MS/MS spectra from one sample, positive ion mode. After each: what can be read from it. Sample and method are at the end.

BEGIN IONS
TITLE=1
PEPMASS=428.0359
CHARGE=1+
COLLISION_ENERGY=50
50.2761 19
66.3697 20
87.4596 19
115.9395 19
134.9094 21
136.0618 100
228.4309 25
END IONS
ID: Tentatively Adenosine 3',5'-diphosphate, Nc1ncnc2c1ncn2C1OC(COP(=O)(O)O)C(OP(=O)(O)O)C1O or a related isomer (C10H15N5O10P2, [M+H]+). Some main peaks are unassigned, so the spectrum may be mixed. Observed at 957 s.

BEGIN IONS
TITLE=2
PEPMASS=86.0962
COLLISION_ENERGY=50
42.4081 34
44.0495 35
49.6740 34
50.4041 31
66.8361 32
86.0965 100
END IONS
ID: Ion formula C5H12N+; adduct and structure open. Possibly formed in the source. Observed at 955 s.

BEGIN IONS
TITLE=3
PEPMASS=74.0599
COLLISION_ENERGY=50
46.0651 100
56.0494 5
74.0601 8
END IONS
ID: Tentatively Dimethylformamide, CN(C)C=O (C3H7NO, [M+H]+). (p = 0.53) The spectrum may be mixed. Observed at 956 s.
Candidates for C3H7NO [M+H]+, with the chance of each: Dimethylformamide, CN(C)C=O: 0.53; N-Methylacetamide, CNC(C)=O: 0.13; Aminoacetone, CC(=O)CN: 0.04; Propanamide, CCC(N)=O: 0.03; not listed: 0.27
Assigned peaks: 46.0651: C2H8N+ (CO lost); 56.0494: C3H6N+ (H2O lost); 74.0601: C3H8NO+ precursor

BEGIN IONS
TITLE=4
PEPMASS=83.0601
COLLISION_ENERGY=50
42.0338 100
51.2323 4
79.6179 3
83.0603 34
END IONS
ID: Ion formula C4H7N2+; adduct and structure open. This scan alone may not settle the call. (p = 0.97). Observed at 955 s.
Assigned peaks: 42.0338: C2H4N+ (C2H3N lost); 83.0603: C4H7N2+ precursor

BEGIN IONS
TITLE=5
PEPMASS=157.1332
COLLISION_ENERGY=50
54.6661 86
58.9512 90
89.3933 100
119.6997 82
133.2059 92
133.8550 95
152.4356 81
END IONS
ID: Ion formula C8H17N2O+; adduct and structure open. This scan alone may not settle the call. Some main peaks are unassigned, so the spectrum may be mixed. Observed at 956 s.

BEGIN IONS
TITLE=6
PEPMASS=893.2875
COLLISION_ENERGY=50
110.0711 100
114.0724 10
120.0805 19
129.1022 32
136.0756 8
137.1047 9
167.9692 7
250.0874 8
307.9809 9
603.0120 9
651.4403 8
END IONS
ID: No formula scored well. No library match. The spectrum may be mixed. Observed at 957 s.

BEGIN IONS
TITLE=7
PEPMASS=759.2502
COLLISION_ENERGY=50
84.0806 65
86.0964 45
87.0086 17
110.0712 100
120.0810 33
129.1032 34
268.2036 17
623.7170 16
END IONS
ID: No formula scored well. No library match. The spectrum may be mixed. Observed at 957 s.

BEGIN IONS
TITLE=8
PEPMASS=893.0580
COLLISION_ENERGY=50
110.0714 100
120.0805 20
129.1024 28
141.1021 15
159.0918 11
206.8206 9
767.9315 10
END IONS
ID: No formula scored well. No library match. The spectrum may be mixed. Observed at 955 s.

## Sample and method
MS platform: Thermo Orbitrap Exploris 240
Sample: run type: pooled QC; chromatography: HILIC; Atlantis Premier BEH Z-HILIC (100 x 2.1mm, 1.7um); material: Red blood cells
Project: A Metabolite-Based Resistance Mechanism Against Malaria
